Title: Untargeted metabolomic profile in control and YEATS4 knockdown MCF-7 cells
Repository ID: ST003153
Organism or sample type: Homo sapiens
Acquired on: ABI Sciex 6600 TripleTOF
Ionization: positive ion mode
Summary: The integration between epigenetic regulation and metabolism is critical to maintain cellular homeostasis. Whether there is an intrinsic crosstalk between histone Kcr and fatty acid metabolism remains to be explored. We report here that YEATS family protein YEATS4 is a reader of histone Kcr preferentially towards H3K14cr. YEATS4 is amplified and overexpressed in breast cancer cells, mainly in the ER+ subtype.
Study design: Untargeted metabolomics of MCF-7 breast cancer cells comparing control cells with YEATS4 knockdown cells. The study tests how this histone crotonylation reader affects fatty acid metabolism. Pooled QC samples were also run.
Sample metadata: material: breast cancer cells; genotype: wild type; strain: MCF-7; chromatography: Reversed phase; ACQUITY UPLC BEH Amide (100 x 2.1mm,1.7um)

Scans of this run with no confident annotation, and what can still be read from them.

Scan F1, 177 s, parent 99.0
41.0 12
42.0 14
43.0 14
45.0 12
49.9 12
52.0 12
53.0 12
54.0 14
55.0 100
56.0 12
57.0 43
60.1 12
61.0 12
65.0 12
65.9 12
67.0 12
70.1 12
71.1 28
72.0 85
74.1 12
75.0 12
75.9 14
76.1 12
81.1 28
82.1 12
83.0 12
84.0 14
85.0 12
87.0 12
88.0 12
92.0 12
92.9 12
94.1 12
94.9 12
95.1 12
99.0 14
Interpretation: Likely inorganic or metal-containing ion. A better scan would help confirm this.

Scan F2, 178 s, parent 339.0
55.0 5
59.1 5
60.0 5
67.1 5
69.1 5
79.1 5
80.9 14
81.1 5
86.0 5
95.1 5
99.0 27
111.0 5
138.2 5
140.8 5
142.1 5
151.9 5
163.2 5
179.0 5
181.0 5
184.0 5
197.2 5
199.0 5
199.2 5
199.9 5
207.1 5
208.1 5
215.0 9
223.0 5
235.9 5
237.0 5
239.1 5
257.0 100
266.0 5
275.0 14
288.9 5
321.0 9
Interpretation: Likely inorganic or metal-containing ion. A better scan would help confirm this. The spectrum may be mixed.

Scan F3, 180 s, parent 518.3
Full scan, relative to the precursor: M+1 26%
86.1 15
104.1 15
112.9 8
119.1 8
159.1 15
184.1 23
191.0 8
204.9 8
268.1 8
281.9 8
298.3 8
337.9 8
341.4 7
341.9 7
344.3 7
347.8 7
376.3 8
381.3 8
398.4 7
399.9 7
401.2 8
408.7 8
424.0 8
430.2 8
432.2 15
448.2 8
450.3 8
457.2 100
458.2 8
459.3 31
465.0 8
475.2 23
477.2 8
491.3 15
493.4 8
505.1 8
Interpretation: Best ion formula, uncertain: C22H40N5O9+. This spectrum alone may not be enough to confirm it.

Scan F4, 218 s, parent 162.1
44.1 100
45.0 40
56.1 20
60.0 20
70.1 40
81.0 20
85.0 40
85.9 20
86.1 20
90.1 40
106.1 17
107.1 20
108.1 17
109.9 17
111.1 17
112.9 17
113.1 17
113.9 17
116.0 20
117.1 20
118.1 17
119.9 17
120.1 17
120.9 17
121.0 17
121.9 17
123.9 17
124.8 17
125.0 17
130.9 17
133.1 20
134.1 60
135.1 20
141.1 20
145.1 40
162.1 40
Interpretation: Best ion formula, uncertain: C7H8N5+.

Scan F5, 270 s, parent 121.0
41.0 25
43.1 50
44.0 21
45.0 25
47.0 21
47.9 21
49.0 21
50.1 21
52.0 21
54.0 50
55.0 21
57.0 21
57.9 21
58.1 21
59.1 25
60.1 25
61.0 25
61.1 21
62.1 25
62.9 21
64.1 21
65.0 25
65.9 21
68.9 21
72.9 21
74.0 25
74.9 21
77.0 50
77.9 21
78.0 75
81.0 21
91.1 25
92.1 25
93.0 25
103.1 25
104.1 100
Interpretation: Best ion formula, uncertain: C3H9N2OS+.

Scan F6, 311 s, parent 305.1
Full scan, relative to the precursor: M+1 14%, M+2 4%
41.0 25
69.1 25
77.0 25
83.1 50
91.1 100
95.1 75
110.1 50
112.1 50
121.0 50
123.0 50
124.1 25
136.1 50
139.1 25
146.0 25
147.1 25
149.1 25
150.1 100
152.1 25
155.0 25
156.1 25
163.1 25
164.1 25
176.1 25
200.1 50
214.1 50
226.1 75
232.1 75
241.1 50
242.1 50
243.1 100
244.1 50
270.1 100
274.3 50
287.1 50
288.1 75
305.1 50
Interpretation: Best ion formula, uncertain: C17H21O5+. This spectrum alone may not be enough to confirm it.

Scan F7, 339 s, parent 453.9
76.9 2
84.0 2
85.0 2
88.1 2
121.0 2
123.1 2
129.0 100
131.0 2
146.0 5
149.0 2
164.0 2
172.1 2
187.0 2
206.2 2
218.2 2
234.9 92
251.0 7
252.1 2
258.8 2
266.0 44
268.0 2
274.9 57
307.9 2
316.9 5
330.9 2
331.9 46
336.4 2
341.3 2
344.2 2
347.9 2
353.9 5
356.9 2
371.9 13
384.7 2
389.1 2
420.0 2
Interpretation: Likely inorganic or metal-containing ion.

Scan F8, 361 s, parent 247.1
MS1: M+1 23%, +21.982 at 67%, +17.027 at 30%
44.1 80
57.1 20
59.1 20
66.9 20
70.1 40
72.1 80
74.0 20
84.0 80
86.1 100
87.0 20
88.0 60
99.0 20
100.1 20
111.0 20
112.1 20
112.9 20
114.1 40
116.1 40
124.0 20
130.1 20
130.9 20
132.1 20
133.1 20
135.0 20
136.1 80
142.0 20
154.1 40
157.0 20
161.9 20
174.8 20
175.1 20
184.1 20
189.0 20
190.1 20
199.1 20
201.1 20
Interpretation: Best ion formula, uncertain: C8H15N4O5+. This spectrum alone may not be enough to confirm it.

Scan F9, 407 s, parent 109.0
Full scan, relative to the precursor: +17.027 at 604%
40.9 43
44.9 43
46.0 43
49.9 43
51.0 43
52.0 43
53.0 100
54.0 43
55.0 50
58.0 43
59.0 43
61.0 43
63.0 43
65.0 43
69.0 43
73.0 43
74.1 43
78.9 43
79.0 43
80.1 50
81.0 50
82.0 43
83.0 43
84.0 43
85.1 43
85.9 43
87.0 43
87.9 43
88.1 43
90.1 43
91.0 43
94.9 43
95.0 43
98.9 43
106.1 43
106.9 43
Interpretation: Best ion formula, uncertain: C3H9O2S+.

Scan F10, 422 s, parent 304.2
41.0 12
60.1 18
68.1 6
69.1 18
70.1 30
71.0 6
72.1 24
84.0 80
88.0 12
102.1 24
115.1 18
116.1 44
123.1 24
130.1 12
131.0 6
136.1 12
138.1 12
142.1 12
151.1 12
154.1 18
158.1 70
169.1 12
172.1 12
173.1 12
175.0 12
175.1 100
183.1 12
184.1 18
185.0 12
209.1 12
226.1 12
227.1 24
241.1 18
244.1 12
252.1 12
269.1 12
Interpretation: Best ion formula, uncertain: C14H26NO6+. This spectrum alone may not be enough to confirm it.

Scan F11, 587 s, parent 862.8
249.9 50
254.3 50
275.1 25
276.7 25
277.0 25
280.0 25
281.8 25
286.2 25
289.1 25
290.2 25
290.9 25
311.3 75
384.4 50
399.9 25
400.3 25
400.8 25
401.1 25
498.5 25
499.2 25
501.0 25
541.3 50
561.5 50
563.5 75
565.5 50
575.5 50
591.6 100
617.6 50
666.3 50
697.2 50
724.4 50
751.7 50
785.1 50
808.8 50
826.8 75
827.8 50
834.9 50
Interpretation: Best ion formula, uncertain: C55H108NO5+.
